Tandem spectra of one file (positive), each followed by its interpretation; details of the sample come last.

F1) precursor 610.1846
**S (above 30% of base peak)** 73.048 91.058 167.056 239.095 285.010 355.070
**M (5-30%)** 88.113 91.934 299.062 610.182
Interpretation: Reads as siloxane background ion. Confidence 0.95. Elutes at 387 s.

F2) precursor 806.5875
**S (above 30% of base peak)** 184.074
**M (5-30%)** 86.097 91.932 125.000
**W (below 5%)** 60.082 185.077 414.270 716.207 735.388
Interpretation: Tentatively the lipid PC 35:1;O2 (C43H84NO10P, [M+H]+). Confidence 0.57. Elutes at 386 s.
Peak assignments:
- 125.000 C2H6O4P+
- 86.097 C5H12N+

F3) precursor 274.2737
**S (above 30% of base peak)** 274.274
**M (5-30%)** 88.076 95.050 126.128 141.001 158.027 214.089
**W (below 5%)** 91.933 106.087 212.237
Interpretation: Composition C16H36NO2+; not identified further. Elutes at 381 s.

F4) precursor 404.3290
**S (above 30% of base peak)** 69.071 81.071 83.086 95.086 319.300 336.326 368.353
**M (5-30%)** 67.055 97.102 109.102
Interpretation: Tentative composition C23H47ClNO2+. Confidence 0.52. Elutes at 382 s.
Peak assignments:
- 368.353 C23H46NO2+
- 336.326 C22H42NO+
- 109.102 C8H13+
- 97.102 C7H13+
- 95.086 C7H11+
- 83.086 C6H11+
- 81.071 C6H9+
- 69.071 C5H9+
- 67.055 C5H7+

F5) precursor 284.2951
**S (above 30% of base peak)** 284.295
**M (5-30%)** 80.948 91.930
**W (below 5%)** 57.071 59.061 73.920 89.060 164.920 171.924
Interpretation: Composition C18H38NO+; not identified further. A better scan would help confirm this. Elutes at 385 s.

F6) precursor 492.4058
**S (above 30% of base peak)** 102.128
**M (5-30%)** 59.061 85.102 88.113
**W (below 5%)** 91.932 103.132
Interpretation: Tentative composition C30H54NO4+. Confidence 0.65. Elutes at 382 s.
Peak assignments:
- 102.128 C6H16N+
- 88.113 C5H14N+
- 85.102 C6H13+

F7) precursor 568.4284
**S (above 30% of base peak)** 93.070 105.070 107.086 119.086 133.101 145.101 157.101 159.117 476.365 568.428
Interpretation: Low-mass fragments fit 119.086 C9H11+, 107.086 C8H11+, 105.070 C8H9+, 93.070 C7H9+. Formula: undetermined. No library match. Elutes at 384 s.

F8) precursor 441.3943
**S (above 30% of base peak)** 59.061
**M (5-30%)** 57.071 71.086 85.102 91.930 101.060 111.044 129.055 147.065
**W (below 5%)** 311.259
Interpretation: Ion C27H53O4+, likely [M+H]+ of C27H52O4; structure open. Class: Fatty Acyls. Confidence 0.90. Elutes at 382 s.
Ranked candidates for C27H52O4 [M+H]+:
- CCCCCCCCCCCCCOC(=O)CCCCC(=O)OCCCCCCCC (in silico), p=14%
- other, p=86%
Peak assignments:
- 311.259 C19H35O3+
- 147.065 C6H11O4+
- 129.055 C6H9O3+
- 111.044 C6H7O2+
- 101.060 C5H9O2+
- 85.102 C6H13+
- 71.086 C5H11+
- 57.071 C4H9+

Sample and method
Source: Homo sapiens
Mass spectrometer: Q-Exactive
Study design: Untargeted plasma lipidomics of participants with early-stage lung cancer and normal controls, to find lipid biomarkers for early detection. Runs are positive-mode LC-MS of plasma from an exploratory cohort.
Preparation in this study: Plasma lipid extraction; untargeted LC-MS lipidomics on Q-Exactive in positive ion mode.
Method: positive mode LC-MS, Q-Exactive
Clinical group: early-stage lung cancer
Material: plasma
Dataset: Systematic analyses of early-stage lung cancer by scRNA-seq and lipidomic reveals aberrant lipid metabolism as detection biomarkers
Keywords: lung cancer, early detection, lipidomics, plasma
